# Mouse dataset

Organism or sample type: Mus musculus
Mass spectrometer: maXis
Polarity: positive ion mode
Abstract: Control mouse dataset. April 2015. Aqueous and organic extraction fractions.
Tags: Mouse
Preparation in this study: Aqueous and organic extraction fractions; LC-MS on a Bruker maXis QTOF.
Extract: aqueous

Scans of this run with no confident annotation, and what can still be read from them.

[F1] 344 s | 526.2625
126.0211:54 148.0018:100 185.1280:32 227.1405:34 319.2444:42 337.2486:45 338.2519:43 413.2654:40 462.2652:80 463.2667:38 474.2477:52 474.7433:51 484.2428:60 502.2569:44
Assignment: No annotation.

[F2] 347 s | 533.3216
126.0214:15[C2H8NO3S+] 208.0620:20 227.1425:13[C16H19O+] 285.0757:26 319.2410:18 337.2507:44 338.2566:13 462.2631:100 463.2687:31 464.2707:18 480.2746:11[C26H42NO5S+] 500.2098:34 501.2104:13 518.2262:31
Assignment: [M+NH4]+ of C26H45NO7S; probably Taurocholic acid, CC(CCC(=O)NCCS(=O)(=O)O)C1CCC2C3C(O)CC4CC(O)CCC4(C)C3CC(O)C12C or a near isomer. Class: Steroids and steroid derivatives. A better scan would help confirm this. Estimated probability 0.90.
Candidates for C26H45NO7S [M+NH4]+, with the chance of each: 0.33 Taurocholic acid, CC(CCC(=O)NCCS(=O)(=O)O)C1CCC2C3C(O)CC4CC(O)CCC4(C)C3CC(O)C12C; 0.06 CC(CCC(=O)NCCS(=O)(=O)O)C1CCC2C3(O)CCC4CC(O)CCC4(C)C3CC(O)C12C; 0.04 CC1CC(O)CC2CC(O)C3C(CC(O)C4(C)C(C(C)CCC(=O)NCCS(=O)(=O)O)CCC34)C12; 0.04 CC(CCC(=O)NCCS(=O)(=O)O)C1CCC2C3CC(O)C4CC(O)CCC4(C)C3CC(O)C12C; 0.53 something else

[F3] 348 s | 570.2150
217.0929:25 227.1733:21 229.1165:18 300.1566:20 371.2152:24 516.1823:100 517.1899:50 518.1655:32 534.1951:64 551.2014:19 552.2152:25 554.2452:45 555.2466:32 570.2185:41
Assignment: Precursor loses 3 H2O to 516.1823.

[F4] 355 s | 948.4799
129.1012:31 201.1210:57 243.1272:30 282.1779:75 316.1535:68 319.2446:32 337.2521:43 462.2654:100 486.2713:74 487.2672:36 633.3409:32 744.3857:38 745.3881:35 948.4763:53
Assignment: Unassigned.

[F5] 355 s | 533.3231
126.0212:32[C2H8NO3S+] 148.0045:24 208.0599:14[C10H10NO4+] 227.1403:19 285.0743:15 320.2455:21[C19H32N2O2+•] 337.2515:65 338.2525:24 357.2405:45[C23H33O3+] 462.2652:100[C26H40NO4S+] 463.2726:36[C26H41NO4S+•] 480.2723:14 500.2107:34 518.2191:19
Assignment: [M+NH4]+ of C26H45NO7S; probably Taurocholic acid, CC(CCC(=O)NCCS(=O)(=O)O)C1CCC2C3C(O)CC4CC(O)CCC4(C)C3CC(O)C12C or a near isomer. Class: Steroids and steroid derivatives. Estimated probability 0.83.
Candidates for C26H45NO7S [M+NH4]+, with the chance of each: 0.11 Taurocholic acid, CC(CCC(=O)NCCS(=O)(=O)O)C1CCC2C3C(O)CC4CC(O)CCC4(C)C3CC(O)C12C; 0.05 taurohyocholic acid, CC(CCC(=O)NCCS(=O)(=O)O)C1CCC2C3C(O)C(O)C4CC(O)CCC4(C)C3CCC12C; 0.04 CC(CCC(=O)NCCS(=O)(=O)O)C1CCC2C3(O)CCC4CC(O)CCC4(C)C3CC(O)C12C; 0.03 CC(CCC(=O)NCCS(=O)(=O)O)C1CCC2C3CC(O)C4CC(O)CCC4(C)C3CC(O)C12C; 0.77 something else

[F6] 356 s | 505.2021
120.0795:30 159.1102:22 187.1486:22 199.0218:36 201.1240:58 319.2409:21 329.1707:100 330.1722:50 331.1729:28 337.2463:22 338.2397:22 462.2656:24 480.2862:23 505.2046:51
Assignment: Precursor loses C6H8O6 to 329.1707.

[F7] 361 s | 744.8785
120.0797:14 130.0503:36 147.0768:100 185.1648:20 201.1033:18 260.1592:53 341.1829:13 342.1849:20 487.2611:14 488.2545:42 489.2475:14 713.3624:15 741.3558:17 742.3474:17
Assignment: Unassigned.

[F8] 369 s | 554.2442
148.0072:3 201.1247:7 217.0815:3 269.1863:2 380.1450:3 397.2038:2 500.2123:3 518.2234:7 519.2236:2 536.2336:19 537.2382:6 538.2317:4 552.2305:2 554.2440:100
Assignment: Precursor loses H2O to 536.2336, 2 H2O to 518.2234, 3 H2O to 500.2123.

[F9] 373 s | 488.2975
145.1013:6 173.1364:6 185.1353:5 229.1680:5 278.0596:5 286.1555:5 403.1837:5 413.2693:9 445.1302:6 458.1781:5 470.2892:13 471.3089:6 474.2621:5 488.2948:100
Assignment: Ion formula probably C26H43NNaO6+. A better scan would help confirm this.

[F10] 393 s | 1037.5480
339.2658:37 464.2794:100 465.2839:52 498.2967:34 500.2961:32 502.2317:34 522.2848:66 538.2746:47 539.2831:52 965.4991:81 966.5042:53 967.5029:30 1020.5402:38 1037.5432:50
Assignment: Unassigned.

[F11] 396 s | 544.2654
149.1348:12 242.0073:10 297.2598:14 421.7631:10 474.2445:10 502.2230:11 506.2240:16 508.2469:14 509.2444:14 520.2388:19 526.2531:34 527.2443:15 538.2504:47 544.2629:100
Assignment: Precursor loses H2O to 526.2531.

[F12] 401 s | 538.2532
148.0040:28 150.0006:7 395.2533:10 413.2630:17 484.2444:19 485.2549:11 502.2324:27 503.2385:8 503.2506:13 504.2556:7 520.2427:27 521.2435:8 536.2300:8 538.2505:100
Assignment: Ranked ion formulas (unconfirmed): C25H42NNaO8P+ 0.57. The first would be C25H42NO8P as [M+Na]+. Under C25H42NNaO8P+: fragment formulas: 520.2427 C25H40NNaO7P+, 484.2444 C24H39NO7P+. Precursor loses H2O to 520.2427, 2 H2O to 502.2324.

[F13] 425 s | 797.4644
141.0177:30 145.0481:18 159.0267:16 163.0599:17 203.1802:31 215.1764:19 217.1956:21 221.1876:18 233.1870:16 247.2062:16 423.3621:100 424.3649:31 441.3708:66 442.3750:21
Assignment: By mass alone: 141.0177 C6H5O4+.

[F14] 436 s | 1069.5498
127.0390:8[C6H7O3+] 145.0479:27[C6H9O4+] 163.0583:7 189.1617:8 203.1790:7[C15H23+] 217.1946:12[C16H25+] 405.3493:24[C30H45+] 406.3523:11 423.3607:100[C30H47O+] 424.3637:28 425.3654:6 567.3985:10 581.3782:7 599.3883:11
Assignment: [M+H]+ of C54H84O21; probably Soyasaponin bg, CC1=C(O)C(=O)CC(OC2CC(C)(C)CC3C4=CCC5C6(C)CCC(OC7OC(C(=O)O)C(O)C(O)C7OC7OC(CO)C(O)C(O)C7OC7OC(C)C(O)C(O)C7O)C(C)(CO)C6CCC5(C)C4(C)CCC23C)O1 or a near isomer. A better scan would help confirm this. Estimated probability 0.79.
Candidates for C54H84O21 [M+H]+, with the chance of each: 0.79 Soyasaponin bg, CC1=C(O)C(=O)CC(OC2CC(C)(C)CC3C4=CCC5C6(C)CCC(OC7OC(C(=O)O)C(O)C(O)C7OC7OC(CO)C(O)C(O)C7OC7OC(C)C(O)C(O)C7O)C(C)(CO)C6CCC5(C)C4(C)CCC23C)O1; 0.03 CC1=C(O)C(=O)CC(OC2CC(C)(C)CC3C4=CCC5C6(C)CCC(OC7OC(CO)C(O)C(O)C7OC7OC(CO)C(O)C(O)C7OC7OC(C)C(O)C(O)C7O)C(C)(C)C6CCC5(C)C4(C)CCC23C(=O)O)O1; 0.18 something else

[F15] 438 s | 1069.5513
127.0390:10[C6H7O3+] 141.0177:8[C6H5O4+] 145.0494:33[C6H9O4+] 203.1785:10[C15H23+] 217.1929:14 405.3486:24[C30H45+] 406.3534:9 423.3608:100[C30H47O+] 424.3641:41 441.3708:9[C30H49O2+] 567.3997:16 568.4056:8 581.3820:10 599.3920:10[C36H55O7+]
Assignment: [M+H]+ of C54H84O21; probably Soyasaponin bg, CC1=C(O)C(=O)CC(OC2CC(C)(C)CC3C4=CCC5C6(C)CCC(OC7OC(C(=O)O)C(O)C(O)C7OC7OC(CO)C(O)C(O)C7OC7OC(C)C(O)C(O)C7O)C(C)(CO)C6CCC5(C)C4(C)CCC23C)O1 or a near isomer. Estimated probability 0.71.
Candidates for C54H84O21 [M+H]+, with the chance of each: 0.71 Soyasaponin bg, CC1=C(O)C(=O)CC(OC2CC(C)(C)CC3C4=CCC5C6(C)CCC(OC7OC(C(=O)O)C(O)C(O)C7OC7OC(CO)C(O)C(O)C7OC7OC(C)C(O)C(O)C7O)C(C)(CO)C6CCC5(C)C4(C)CCC23C)O1; 0.29 something else
